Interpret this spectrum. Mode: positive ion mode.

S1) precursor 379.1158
137.0609(1000) "C8H9O2+"
379.1168(296) "C20H20NaO6+ precursor"
138.0656(215)
310.0355(171)
184.0048(168)
292.0238(154)
187.0774(128) "C12H11O2+"
175.0751(125) "C9H12NaO2+"
129.0711(98) "C10H9+"
202.0150(91)
188.0793(82)
266.0427(82)
293.0333(75)
151.0408(74) "C8H7O3+"
309.0295(71)
157.0683(67)
233.0808(67) "C11H14NaO4+"
201.0521(65)
165.9949(63)
263.0617(61)
145.0664(59) "C10H9O+"
248.0331(59)
282.0768(58)
307.0922(58)
155.0565(57) "C4H11O6+"
147.9867(56)
311.0415(56)
263.0400(55)
275.0823(55)
185.0045(52)
377.1736(51)
192.0669(50)
280.1031(49)
281.0726(49)
211.0545(49)
219.0800(49) "C14H12NaO+"
Tentative composition C20H20NaO6+. (p = 0.84). Retention time: 4.8 min.
Candidates for C20H20O6 [M+Na]+, with the chance of each: Conidendrin, COc1cc(C2c3cc(O)c(OC)cc3CC3C(=O)OCC32)ccc1O, p=0.34; COc1cc(C2c3cc(O)c(OC)cc3C=C(C=O)C2CO)ccc1O, p=0.04; Acutissimalignan b, COc1cc(C=C2C(=O)OCC2Cc2ccc(O)c(OC)c2)ccc1O, p=0.03; none of these, p=0.59

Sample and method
Source given for the study: food metagenome
Acquired on: maXis
Study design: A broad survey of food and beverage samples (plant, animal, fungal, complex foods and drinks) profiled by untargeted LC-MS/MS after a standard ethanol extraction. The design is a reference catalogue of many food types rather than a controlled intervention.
Sample: method: C18 reverse phase UHPLC, ESI positive, Bruker maXis impact HD; food category: food_source_plant; setting: liquid; material: Sesame_oil; extract: ethanol-water (9:1)
Dataset: GFOP - Food - Beverage - Data set 1
Keywords: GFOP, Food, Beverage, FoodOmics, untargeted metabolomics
